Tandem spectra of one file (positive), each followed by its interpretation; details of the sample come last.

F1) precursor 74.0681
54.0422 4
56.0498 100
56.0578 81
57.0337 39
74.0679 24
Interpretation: Ion formula C4H9O+; adduct and structure open. What was isolated is the M+1 isotope of that ion. RT = 101 s

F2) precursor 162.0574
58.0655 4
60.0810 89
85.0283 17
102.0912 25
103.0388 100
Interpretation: Best ion formula, uncertain: C6H12NO2S+. Another ion of the same compound would help confirm this. RT = 102 s.
Peaks:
- m/z 58.0655 C3H8N+
- m/z 60.0810 C3H10N+
- m/z 85.0283 C4H5O2+ (C2H7NS lost)
- m/z 102.0912 C5H12NO+ (COS lost)

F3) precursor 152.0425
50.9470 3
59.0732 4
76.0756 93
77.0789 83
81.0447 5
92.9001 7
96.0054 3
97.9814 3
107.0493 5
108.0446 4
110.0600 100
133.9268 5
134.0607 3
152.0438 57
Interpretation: Ion formula C4H7N3NaO2+; adduct and structure open. Another ion of the same compound would help confirm this. Some main peaks are unassigned, so the spectrum may be mixed. RT = 103 s

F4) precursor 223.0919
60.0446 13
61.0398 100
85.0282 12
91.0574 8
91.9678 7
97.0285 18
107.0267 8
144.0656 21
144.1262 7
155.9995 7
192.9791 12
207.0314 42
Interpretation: Tentatively NC(=O)NC1OC(CO)C(O)C(O)C1O (C7H14N2O6, [M+H]+). Likely class: Organooxygen compounds. RT = 103 s.
Peaks:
- m/z 60.0446 C2H6NO+
- m/z 85.0282 C4H5O2+
- m/z 97.0285 C5H5O2+
- m/z 144.0656 C6H10NO3+ (CH5NO3 lost)
Ranked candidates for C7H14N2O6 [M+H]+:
- NC(=O)NC1OC(CO)C(O)C(O)C1O (55%)
- none of these (45%)

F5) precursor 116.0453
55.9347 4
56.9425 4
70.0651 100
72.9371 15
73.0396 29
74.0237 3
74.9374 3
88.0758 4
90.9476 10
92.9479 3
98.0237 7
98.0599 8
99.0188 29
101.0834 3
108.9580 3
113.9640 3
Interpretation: C3H6N3O2+; most likely C3H5N3O2 as [M+H]+. No structure assigned. Some main peaks are unassigned, so the spectrum may be mixed. RT = 103 s

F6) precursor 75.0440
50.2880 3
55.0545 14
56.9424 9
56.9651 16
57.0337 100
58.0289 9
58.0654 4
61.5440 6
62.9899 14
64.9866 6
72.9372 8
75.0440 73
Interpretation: C3H7O2+; most likely C3H6O2 as [M+H]+. No structure assigned. RT = 104 s.
Peaks:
- m/z 57.0337 C3H5O+ (H2O lost)
- m/z 75.0440 precursor
Ranked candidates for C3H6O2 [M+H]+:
- Hydroxyacetone, CC(=O)CO (30%)
- Reuterin, O=CCCO (14%)
- propionate, CCC(=O)O (10%)
- oxido(propylidene)oxidanium, CCC=[O+][O-] (5%)
- oxetan-2-ol, OC1CCO1 (4%)
- none of these (37%)

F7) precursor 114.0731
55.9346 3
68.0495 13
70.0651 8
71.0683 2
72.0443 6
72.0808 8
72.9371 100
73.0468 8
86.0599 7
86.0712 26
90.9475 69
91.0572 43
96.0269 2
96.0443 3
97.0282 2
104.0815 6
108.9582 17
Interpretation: No annotation. RT = 104 s

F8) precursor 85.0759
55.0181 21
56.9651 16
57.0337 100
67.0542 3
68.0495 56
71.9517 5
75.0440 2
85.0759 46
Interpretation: Ion formula C4H9N2+; adduct and structure open. A better scan would help confirm this. RT = 104 s

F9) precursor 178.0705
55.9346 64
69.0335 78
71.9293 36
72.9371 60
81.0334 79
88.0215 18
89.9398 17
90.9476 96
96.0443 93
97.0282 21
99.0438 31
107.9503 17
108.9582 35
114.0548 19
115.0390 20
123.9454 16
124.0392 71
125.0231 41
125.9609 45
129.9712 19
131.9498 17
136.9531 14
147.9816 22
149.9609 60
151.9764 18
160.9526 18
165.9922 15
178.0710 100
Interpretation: C6H12NO5+; most likely C6H11NO5 as [M+H]+. No structure assigned. Some main peaks are unassigned, so the spectrum may be mixed. RT = 105 s

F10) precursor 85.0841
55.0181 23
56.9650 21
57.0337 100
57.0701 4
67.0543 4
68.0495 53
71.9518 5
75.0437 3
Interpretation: Best ion formula, uncertain: C5H10N+. What was isolated is the M+1 isotope of that ion. RT = 105 s

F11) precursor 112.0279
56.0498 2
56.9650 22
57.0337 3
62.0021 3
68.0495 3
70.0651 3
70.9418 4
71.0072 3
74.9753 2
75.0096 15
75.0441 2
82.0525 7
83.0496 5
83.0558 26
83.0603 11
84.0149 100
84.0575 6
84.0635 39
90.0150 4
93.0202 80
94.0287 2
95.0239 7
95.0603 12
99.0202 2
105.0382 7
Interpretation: Fragments with one fitting formula: 95.0239 C4H3N2O+. RT = 105 s

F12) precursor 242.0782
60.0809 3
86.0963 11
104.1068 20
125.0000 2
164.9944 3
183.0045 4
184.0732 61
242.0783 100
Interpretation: Best ion formula, uncertain: C7H17NO6P+. RT = 106 s.
Peaks:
- m/z 60.0809 C3H10N+
- m/z 86.0963 C5H12N+
- m/z 104.1068 C5H14NO+
- m/z 164.9944 C4H6O5P+ (C3H11NO lost)
- m/z 183.0045 C4H8O6P+ (C3H9N lost)
- m/z 184.0732 C5H15NO4P+ (C2H2O2 lost)
- m/z 242.0783 precursor
Ranked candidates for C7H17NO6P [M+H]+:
- C[N+](C)(C)CCOP(=O)(O)OCC(=O)O (38%)
- none of these (62%)

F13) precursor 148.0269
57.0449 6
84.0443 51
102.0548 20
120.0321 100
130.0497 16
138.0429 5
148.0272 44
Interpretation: Best ion formula, uncertain: C5H7KN3+. Another ion of the same compound would help confirm this. RT = 106 s

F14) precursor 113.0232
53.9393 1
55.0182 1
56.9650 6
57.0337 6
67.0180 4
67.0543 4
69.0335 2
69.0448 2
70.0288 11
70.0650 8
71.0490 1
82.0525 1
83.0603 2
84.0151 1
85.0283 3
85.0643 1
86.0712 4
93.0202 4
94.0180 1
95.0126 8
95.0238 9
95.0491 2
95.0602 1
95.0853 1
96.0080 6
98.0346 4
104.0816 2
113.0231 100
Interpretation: Losses from the precursor: H2O to 95.0126, CO to 85.0283, CO2 to 69.0335, CH2O2 to 67.0180. Fragments with one fitting formula: 95.0126 C5H3O2+, 85.0283 C4H5O2+, 69.0335 C4H5O+, 67.0180 C4H3O+, 57.0337 C3H5O+, 55.0182 C3H3O+. RT = 106 s

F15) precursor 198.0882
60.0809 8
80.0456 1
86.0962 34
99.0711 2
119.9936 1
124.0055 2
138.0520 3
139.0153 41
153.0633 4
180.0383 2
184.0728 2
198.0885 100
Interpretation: Ion formula C6H17NO4P+; adduct and structure open. RT = 106 s.
Peaks:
- m/z 60.0809 C3H10N+
- m/z 86.0962 C5H12N+
- m/z 139.0153 C3H8O4P+ (C3H9N lost)
- m/z 184.0728 C5H15NO4P+ (CH2 lost)
- m/z 198.0885 precursor
Ranked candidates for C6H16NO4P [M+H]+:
- 2-[hydroxy(methoxy)phosphoryl]oxyethyl-trimethylazanium, COP(=O)([O-])OCC[N+](C)(C)C (30%)
- none of these (70%)

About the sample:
Sample origin: Homo sapiens
Method: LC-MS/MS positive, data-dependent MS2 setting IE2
Material: serum (reference material SRM 909c)
Study: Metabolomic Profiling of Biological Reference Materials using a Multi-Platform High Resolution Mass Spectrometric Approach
Keywords: Metabolomics, Biofluid
Repository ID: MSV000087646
